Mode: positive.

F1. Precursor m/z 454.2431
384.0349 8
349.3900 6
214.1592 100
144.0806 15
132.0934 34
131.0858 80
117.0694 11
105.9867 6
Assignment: Tentative formulas, best first: C23H36NO8+ 0.81. If C23H36NO8+: assigned ions: 214.1592 C15H20N+, 131.0858 C10H11+, 117.0694 C9H9+. Observed at 5.4 min.

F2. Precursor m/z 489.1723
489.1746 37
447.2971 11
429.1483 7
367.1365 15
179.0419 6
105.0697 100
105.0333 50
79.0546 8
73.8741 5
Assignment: Fragments with one fitting formula: 105.0697 C8H9+, 79.0546 C6H7+. Observed at 5.5 min.

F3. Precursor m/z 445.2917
445.2924 100 precursor
415.5002 1
415.2125 2
293.7148 1
287.1368 1
281.2400 1
135.0804 11 C9H11O+
129.0536 1
119.0855 33 C9H11+
107.0854 2 C8H11+
83.0495 1
69.0338 1
Assignment: [M+Na]+ of C25H42O5; a weak lead is Cholic Acid, Methyl Ester, COC(=O)CCC(C)C1CCC2C3C(O)CC4CC(O)CCC4(C)C3CC(O)C12C or something close to it. Another ion of the same compound would help confirm this. (p = 0.53). Observed at 5.6 min.

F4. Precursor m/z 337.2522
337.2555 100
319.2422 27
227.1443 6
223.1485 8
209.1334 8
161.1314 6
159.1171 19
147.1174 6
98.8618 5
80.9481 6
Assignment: Neutral losses: H2O to 319.2422. Tentative formulas, best first: C24H33O+ 0.96. If C24H33O+: assigned ions: 319.2422 C24H31+, 223.1485 C17H19+, 209.1334 C16H17+, 159.1171 C12H15+, 147.1174 C11H15+. Observed at 5.6 min.

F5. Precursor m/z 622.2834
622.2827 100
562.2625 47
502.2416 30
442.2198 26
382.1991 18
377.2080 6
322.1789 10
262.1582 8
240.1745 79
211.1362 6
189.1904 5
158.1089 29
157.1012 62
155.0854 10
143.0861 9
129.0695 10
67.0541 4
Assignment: Neutral losses: C2H4O2 to 562.2625, C6H12O6 to 442.2198. Fragments with one fitting formula: 157.1012 C12H13+, 155.0854 C12H11+, 129.0695 C10H9+, 67.0541 C5H7+. Tentative formulas, best first: C24H49NO15P+ 0.21. Observed at 5.6 min.

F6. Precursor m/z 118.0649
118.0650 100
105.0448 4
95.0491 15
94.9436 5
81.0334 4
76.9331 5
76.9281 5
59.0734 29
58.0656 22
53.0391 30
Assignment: The ion is C8H8N+. Observed at 5.8 min.

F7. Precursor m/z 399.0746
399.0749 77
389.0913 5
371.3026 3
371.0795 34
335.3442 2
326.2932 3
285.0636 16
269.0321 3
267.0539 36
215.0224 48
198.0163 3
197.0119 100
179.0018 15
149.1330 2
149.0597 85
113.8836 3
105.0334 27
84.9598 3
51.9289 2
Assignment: Neutral losses: CO to 371.0795. Tentative formulas, best first: C17H19O9S+ 0.61. If right, neutral C17H18O9S, [M+H]+. If C17H19O9S+: assigned ions: 371.0795 C16H19O8S+, 267.0539 C9H15O7S+, 215.0224 C5H11O7S+, 197.0119 C5H9O6S+, 179.0018 C5H7O5S+, 149.0597 C9H9O2+, 105.0334 C7H5O+. Observed at 5.8 min.

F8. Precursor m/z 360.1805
224.9384 2
150.0628 23
149.0597 100 C9H9O2+
127.0836 3
105.0335 15 C7H5O+
85.0565 2
68.9863 2
Assignment: Ion formula probably C20H26NO5+. (p = 0.53). Observed at 5.8 min.

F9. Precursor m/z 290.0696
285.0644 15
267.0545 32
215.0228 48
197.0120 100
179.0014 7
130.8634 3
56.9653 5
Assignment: Probably not a sample metabolite as such: calcium adduct ion, CaC13H16NO4+. (p = 0.84). Observed at 5.8 min.

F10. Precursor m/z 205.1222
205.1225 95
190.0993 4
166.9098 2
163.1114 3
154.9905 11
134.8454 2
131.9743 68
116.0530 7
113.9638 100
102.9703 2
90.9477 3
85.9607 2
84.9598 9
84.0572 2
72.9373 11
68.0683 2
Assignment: Reads as inorganic or metal-containing ion. (p = 0.80). Observed at 5.9 min.

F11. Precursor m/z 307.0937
307.0932 65 precursor
172.0635 5
164.0785 5
163.0751 100 C10H11O2+ loss of C7H5NaO2
105.0335 49 C7H5O+
Assignment: Ion C17H16NaO4+, likely [M+Na]+ of C17H16O4; structure open. (p = 0.84). Observed at 6.3 min.
Structure candidates for C17H16O4 [M+Na]+, most likely first: 30% CC(COC(=O)c1ccccc1)OC(=O)c1ccccc1; 21% 3-benzoyloxypropyl benzoate, O=C(OCCCOC(=O)c1ccccc1)c1ccccc1; 49% other

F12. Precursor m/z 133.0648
133.0649 100 precursor
123.0805 22
117.9595 2
116.0023 1
115.9643 1
109.0646 2
107.0127 2
106.0732 1
105.0699 62 C8H9+ loss of CO
103.9812 1
103.0542 5 C8H7+ loss of CH2O
99.0061 2
98.0074 14
92.9004 7
91.0547 1
90.0011 2
89.0020 12
79.0544 22 C6H7+ loss of C3H2O
74.9313 2
70.0425 1
59.9307 1
55.0431 1
53.0391 2
Assignment: Ion formula probably C9H9O+. This spectrum alone may not be enough to confirm it. (p = 0.80). Observed at 6.3 min.
Structure candidates for C9H10O2 [M+H-H2O]+, most likely first: 32% 3,5-dimethylbenzoic acid, Cc1cc(C)cc(C(=O)O)c1; 4% 3,4-Dimethylbenzoic acid, Cc1ccc(C(=O)O)cc1C; 64% other

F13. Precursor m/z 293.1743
293.1744 100 precursor
237.1131 37 C13H17O4+ loss of C4H8
219.1006 6 C13H15O3+ loss of C4H10O
209.1178 20 C12H17O3+ loss of C5H8O
194.0431 5
191.1064 5 C12H15O2+ loss of C5H10O2
181.0497 18 C9H9O4+ loss of C8H16
143.0436 5
109.0110 4
57.0704 7 C4H9+
Assignment: Ion formula probably C17H25O4+. This spectrum alone may not be enough to confirm it. (p = 0.72). Observed at 6.5 min.

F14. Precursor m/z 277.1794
277.1798 100 precursor
248.8928 3
236.1729 8
235.1691 82 C15H23O2+ loss of C2H2O
230.8804 4
220.7901 2
215.0232 3
208.2013 2
197.0124 9
183.1160 2
179.1066 8 C11H15O2+ loss of C6H10O
177.0938 2
159.1174 4 C12H15+ loss of C5H10O3
105.0702 2
70.1021 2
58.8884 1
57.0703 11 C4H9+
Assignment: Ion C17H25O3+, likely [M+H]+ of C17H24O3; structure open. (p = 0.83). Observed at 6.5 min.
Structure candidates for C17H24O3 [M+H]+, most likely first: 10% (2,6-ditert-butyl-4-formylphenyl) acetate, CC(=O)Oc1c(C(C)(C)C)cc(C=O)cc1C(C)(C)C; 4% (3,6-ditert-butyl-2-formylphenyl) acetate, CC(=O)Oc1c(C(C)(C)C)ccc(C(C)(C)C)c1C=O; 4% C=C1C(C2C(CCC(C)=O)C2(C)C)=CCC1OC(C)=O; 82% other

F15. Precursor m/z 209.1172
209.1172 100 precursor
191.1063 26 C12H15O2+ loss of H2O
183.9512 4
181.1217 29 C11H17O2+ loss of CO
163.1121 5 C11H15O+ loss of CH2O2
153.0545 26 C8H9O3+ loss of C4H8
149.0965 3 C10H13O+ loss of C2H4O2
149.0596 6 C9H9O2+ loss of C3H8O
143.9967 16
135.9701 7
135.0436 4 C8H7O2+ loss of C4H10O
125.0598 17 C7H9O2+ loss of C5H8O
120.9808 5
117.9595 25
111.0443 27 C6H7O2+ loss of C6H10O
109.0285 5 C6H5O2+ loss of C6H12O
102.9703 7
97.0647 5 C6H9O+ loss of C6H8O2
84.9599 46
83.0492 15 C5H7O+ loss of C7H10O2
83.0402 3
82.9446 3
79.0545 3 C6H7+ loss of C6H10O3
69.0703 3 C5H9+ loss of C7H8O3
67.9832 3
57.0704 22 C4H9+ loss of C8H8O3
55.8923 3
54.0365 3
Assignment: The ion is C12H17O3+. (p = 0.94). Observed at 6.5 min.

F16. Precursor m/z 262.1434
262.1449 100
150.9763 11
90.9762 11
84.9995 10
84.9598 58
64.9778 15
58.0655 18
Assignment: Ion formula probably C15H20NO3+. Another ion of the same compound would help confirm this. Observed at 6.6 min.

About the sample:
Mass spectrometer: Q Exactive
Sample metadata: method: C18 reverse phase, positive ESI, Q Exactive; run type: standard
Data set: ONR Primary Bile acids
Keywords: GNPS, Metabolomics, Bile acids
